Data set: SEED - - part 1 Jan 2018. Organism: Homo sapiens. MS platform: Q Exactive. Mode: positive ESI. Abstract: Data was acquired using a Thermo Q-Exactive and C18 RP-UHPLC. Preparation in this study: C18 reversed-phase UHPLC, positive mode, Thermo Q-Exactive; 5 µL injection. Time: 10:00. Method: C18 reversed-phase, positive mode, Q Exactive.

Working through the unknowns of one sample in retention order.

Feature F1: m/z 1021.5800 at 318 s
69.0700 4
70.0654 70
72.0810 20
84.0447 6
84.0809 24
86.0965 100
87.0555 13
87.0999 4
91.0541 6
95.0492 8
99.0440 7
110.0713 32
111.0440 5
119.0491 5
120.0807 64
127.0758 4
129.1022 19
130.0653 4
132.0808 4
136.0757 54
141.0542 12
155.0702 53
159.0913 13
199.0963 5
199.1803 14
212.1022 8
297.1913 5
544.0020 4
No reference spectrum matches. No formula scored well. Small ions: 159.0913 C10H11N2+, 155.0702 C8H11O3+, 141.0542 C7H9O3+, 136.0757 C8H10NO+, 129.1022 C6H13N2O+, 120.0807 C8H10N+, 111.0440 C6H7O2+, 110.0713 C5H8N3+, 99.0440 C5H7O2+, 95.0492 C6H7O+, 91.0541 C7H7+, 87.0555 C3H7N2O+, 86.0965 C5H12N+, 84.0809 C5H10N+, 84.0447 C4H6NO+, 72.0810 C4H10N+, 70.0654 C4H8N+. Possible markers: 136.0757 (tyrosine immonium), 120.0807 (phenylalanine immonium), 110.0713 (histidine immonium).

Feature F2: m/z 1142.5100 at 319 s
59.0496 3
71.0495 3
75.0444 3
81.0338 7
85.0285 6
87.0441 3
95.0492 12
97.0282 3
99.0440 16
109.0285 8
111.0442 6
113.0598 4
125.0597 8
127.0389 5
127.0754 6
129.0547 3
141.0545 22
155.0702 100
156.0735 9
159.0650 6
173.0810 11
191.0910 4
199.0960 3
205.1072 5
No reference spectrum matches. No formula scored well. Small ions: 173.0810 C8H13O4+, 159.0650 C7H11O4+, 155.0702 C8H11O3+, 141.0545 C7H9O3+, 127.0754 C7H11O2+, 127.0389 C6H7O3+, 125.0597 C7H9O2+, 111.0442 C6H7O2+, 109.0285 C6H5O2+, 99.0440 C5H7O2+, 95.0492 C6H7O+, 85.0285 C4H5O2+, 81.0338 C5H5O+.

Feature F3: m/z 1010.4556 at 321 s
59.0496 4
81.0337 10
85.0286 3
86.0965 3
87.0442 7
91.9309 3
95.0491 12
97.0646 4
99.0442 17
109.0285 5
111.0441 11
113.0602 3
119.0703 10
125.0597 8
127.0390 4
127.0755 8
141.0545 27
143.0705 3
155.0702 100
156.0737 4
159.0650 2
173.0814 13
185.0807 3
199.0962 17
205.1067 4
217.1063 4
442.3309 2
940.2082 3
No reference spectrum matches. No formula scored well. Small ions: 155.0702 C8H11O3+, 141.0545 C7H9O3+, 127.0755 C7H11O2+, 125.0597 C7H9O2+, 119.0703 C5H11O3+, 111.0441 C6H7O2+, 99.0442 C5H7O2+, 95.0491 C6H7O+, 87.0442 C4H7O2+, 81.0337 C5H5O+.

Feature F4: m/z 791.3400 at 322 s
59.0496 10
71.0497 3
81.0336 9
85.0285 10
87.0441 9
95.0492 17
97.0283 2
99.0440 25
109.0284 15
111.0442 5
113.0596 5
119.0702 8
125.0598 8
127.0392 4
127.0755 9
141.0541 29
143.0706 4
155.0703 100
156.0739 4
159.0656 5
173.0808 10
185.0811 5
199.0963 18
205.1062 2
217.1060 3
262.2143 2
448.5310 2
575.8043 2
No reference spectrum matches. No formula scored well. Small ions: 173.0808 C8H13O4+, 155.0703 C8H11O3+, 127.0755 C7H11O2+, 125.0598 C7H9O2+, 119.0702 C5H11O3+, 109.0284 C6H5O2+, 99.0440 C5H7O2+, 95.0492 C6H7O+, 87.0441 C4H7O2+, 85.0285 C4H5O2+, 81.0336 C5H5O+, 59.0496 C3H7O+.

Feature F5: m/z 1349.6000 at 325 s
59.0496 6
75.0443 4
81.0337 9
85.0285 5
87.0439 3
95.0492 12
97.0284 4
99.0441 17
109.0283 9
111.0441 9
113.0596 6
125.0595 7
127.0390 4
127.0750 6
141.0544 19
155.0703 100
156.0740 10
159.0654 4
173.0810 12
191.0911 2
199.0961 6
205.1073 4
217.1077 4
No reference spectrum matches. No formula scored well. Small ions: 173.0810 C8H13O4+, 155.0703 C8H11O3+, 141.0544 C7H9O3+, 127.0750 C7H11O2+, 125.0595 C7H9O2+, 113.0596 C6H9O2+, 111.0441 C6H7O2+, 109.0283 C6H5O2+, 99.0441 C5H7O2+, 95.0492 C6H7O+, 85.0285 C4H5O2+, 81.0337 C5H5O+, 59.0496 C3H7O+.

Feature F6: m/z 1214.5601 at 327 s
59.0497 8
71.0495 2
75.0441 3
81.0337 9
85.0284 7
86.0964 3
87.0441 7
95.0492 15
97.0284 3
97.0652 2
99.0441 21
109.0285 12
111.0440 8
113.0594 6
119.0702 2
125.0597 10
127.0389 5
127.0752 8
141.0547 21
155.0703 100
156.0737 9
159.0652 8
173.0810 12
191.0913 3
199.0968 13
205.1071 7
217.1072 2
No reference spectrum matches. No formula scored well. Small ions: 173.0810 C8H13O4+, 159.0652 C7H11O4+, 155.0703 C8H11O3+, 141.0547 C7H9O3+, 127.0752 C7H11O2+, 127.0389 C6H7O3+, 125.0597 C7H9O2+, 113.0594 C6H9O2+, 111.0440 C6H7O2+, 109.0285 C6H5O2+, 99.0441 C5H7O2+, 95.0492 C6H7O+, 87.0441 C4H7O2+, 85.0284 C4H5O2+, 81.0337 C5H5O+.

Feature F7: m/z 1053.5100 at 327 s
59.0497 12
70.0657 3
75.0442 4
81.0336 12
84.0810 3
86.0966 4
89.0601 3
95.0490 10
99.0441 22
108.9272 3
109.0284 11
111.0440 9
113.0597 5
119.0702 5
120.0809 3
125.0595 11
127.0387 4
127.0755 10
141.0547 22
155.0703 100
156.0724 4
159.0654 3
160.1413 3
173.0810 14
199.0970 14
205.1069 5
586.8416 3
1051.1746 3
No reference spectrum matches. No formula scored well. Small ions: 173.0810 C8H13O4+, 155.0703 C8H11O3+, 141.0547 C7H9O3+, 127.0755 C7H11O2+, 125.0595 C7H9O2+, 119.0702 C5H11O3+, 113.0597 C6H9O2+, 111.0440 C6H7O2+, 109.0284 C6H5O2+, 99.0441 C5H7O2+, 95.0490 C6H7O+, 81.0336 C5H5O+.

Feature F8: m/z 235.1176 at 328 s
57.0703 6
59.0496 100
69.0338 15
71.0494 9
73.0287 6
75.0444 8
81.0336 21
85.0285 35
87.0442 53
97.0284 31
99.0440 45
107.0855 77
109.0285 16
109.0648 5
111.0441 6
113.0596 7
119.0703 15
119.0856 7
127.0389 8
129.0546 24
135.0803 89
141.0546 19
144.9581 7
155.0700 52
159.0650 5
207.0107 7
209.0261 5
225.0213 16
C10H19O6+; most likely C10H18O6 as [M+H]+. No structure assigned.
Peaks: 159.0650 C7H11O4+ (C3H8O2 lost) | 155.0700 C8H11O3+ (C2H8O3 lost) | 141.0546 C7H9O3+ (C3H10O3 lost) | 135.0803 C9H11O+ (CH8O5 lost) | 129.0546 C6H9O3+ (C4H10O3 lost) | 127.0389 C6H7O3+ (C4H12O3 lost) | 119.0856 C9H11+ (CH8O6 lost) | 119.0703 C5H11O3+ (C5H8O3 lost) | 113.0596 C6H9O2+ (C4H10O4 lost) | 111.0441 C6H7O2+ (C4H12O4 lost) | 109.0648 C7H9O+ (C3H10O5 lost) | 109.0285 C6H5O2+ (C4H14O4 lost) | 107.0855 C8H11+ (C2H8O6 lost) | 99.0440 C5H7O2+ (C5H12O4 lost) | 97.0284 C5H5O2+ (C5H14O4 lost) | 87.0442 C4H7O2+ (C6H12O4 lost) | 85.0285 C4H5O2+ (C6H14O4 lost) | 81.0336 C5H5O+ (C5H14O5 lost) | 75.0444 C3H7O2+ (C7H12O4 lost) | 73.0287 C3H5O2+ (C7H14O4 lost) | 71.0494 C4H7O+ (C6H12O5 lost) | 69.0338 C4H5O+ (C6H14O5 lost) | 59.0496 C3H7O+ (C7H12O5 lost) | 57.0703 C4H9+ (C6H10O6 lost)
Possible structures for C10H18O6 [M+H]+ (probability): COC1OC(CO)C2OC(C)(C)OC2C1O 0.28 | COCC(O)C1OC2OC(C)(C)OC2C1O 0.09 | COC1OC2COC(C)(C)OC2C(O)C1O 0.05 | COC1OC(CO)C(O)C2OC(C)(C)OC12 0.04 | other 0.54

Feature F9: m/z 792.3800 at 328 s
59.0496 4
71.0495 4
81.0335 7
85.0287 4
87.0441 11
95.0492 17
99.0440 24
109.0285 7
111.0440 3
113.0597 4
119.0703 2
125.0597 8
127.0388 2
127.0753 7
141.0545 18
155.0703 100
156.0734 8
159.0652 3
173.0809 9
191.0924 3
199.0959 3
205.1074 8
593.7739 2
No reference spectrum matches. No formula scored well. Small ions: 173.0809 C8H13O4+, 155.0703 C8H11O3+, 141.0545 C7H9O3+, 127.0753 C7H11O2+, 125.0597 C7H9O2+, 109.0285 C6H5O2+, 99.0440 C5H7O2+, 95.0492 C6H7O+, 87.0441 C4H7O2+, 81.0335 C5H5O+.

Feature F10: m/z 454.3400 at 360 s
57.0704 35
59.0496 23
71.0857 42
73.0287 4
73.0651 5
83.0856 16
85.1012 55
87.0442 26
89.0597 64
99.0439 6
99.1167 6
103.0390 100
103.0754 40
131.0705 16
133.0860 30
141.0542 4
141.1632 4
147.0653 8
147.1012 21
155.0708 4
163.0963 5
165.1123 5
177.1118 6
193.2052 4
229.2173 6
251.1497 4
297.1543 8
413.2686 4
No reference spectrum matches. No formula scored well. Small ions: 163.0963 C7H15O4+, 147.1012 C7H15O3+, 147.0653 C6H11O4+, 133.0860 C6H13O3+, 131.0705 C6H11O3+, 103.0754 C5H11O2+, 103.0390 C4H7O3+, 99.1167 C7H15+, 99.0439 C5H7O2+, 89.0597 C4H9O2+, 87.0442 C4H7O2+, 85.1012 C6H13+, 83.0856 C6H11+, 71.0857 C5H11+, 59.0496 C3H7O+. Possible markers: 133.0860 (polyethylene glycol unit), 89.0597 (polyethylene glycol unit).

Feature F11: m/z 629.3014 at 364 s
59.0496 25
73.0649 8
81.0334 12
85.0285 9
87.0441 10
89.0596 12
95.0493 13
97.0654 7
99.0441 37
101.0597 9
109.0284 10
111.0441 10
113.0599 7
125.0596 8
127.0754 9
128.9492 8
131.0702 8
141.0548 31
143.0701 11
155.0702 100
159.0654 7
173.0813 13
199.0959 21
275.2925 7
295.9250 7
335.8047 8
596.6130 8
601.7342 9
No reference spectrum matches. No formula scored well. Small ions: 173.0813 C8H13O4+, 159.0654 C7H11O4+, 155.0702 C8H11O3+, 143.0701 C7H11O3+, 141.0548 C7H9O3+, 131.0702 C6H11O3+, 127.0754 C7H11O2+, 125.0596 C7H9O2+, 113.0599 C6H9O2+, 111.0441 C6H7O2+, 109.0284 C6H5O2+, 101.0597 C5H9O2+, 99.0441 C5H7O2+, 95.0493 C6H7O+, 89.0596 C4H9O2+, 87.0441 C4H7O2+, 85.0285 C4H5O2+, 81.0334 C5H5O+, 73.0649 C4H9O+, 59.0496 C3H7O+.

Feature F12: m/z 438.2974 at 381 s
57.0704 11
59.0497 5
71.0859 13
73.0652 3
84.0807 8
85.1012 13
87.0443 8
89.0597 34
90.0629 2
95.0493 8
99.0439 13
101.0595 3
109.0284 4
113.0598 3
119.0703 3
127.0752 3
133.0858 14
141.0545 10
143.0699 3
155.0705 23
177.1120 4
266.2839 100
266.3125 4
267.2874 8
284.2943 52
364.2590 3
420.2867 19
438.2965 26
C21H45NO6P+; most likely C21H44NO6P as [M+H]+. No structure assigned.
Peaks: 438.2965 C21H45NO6P+ precursor | 420.2867 C21H43NO5P+ (H2O lost) | 284.2943 C18H38NO+ (C3H7O5P lost) | 266.2839 C18H36N+ (C3H9O6P lost) | 155.0705 C8H11O3+ | 141.0545 C7H9O3+ | 99.0439 C5H7O2+ | 95.0493 C6H7O+ | 87.0443 C4H7O2+ | 85.1012 C6H13+ | 84.0807 C5H10N+ | 71.0859 C5H11+ | 59.0497 C3H7O+ | 57.0704 C4H9+
Possible structures for C21H44NO6P [M+H]+ (probability): CCCCCCCCCCCCCC=CCC(N)COP(=O)(O)OCC(O)CO (in silico) 0.09 | CCCCCCCCCCCCCCC=CNCCOP(=O)(O)OCC(O)CO (in silico) 0.03 | other 0.88

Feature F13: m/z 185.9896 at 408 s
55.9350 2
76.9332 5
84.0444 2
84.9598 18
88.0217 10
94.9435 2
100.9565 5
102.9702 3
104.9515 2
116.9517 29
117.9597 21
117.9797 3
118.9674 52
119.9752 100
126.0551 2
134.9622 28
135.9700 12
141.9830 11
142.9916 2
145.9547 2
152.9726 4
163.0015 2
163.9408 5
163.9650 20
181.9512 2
Likely inorganic or metal-containing ion.

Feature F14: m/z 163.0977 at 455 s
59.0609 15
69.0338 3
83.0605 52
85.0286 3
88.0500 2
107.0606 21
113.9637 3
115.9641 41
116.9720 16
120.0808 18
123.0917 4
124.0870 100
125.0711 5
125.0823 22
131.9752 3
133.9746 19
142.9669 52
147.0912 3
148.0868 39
Best ion formula, uncertain: C8H11N4+.
Peaks: 125.0823 C5H9N4+ (C3H2 lost) | 124.0870 C6H10N3+ (C2HN lost) | 107.0606 C6H7N2+ (C2H4N2 lost) | 83.0605 C4H7N2+ (C4H4N2 lost) | 59.0609 C2H7N2+ (C6H4N2 lost)

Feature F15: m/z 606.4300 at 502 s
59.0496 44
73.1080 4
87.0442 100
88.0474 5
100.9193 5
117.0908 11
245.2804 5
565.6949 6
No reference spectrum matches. Ranked ion formulas (unconfirmed): C42H56NO2+ (64% of fragment height). Under C42H56NO2+: assigned ions: 117.0908 C6H13O2+, 87.0442 C4H7O2+, 59.0496 C3H7O+.
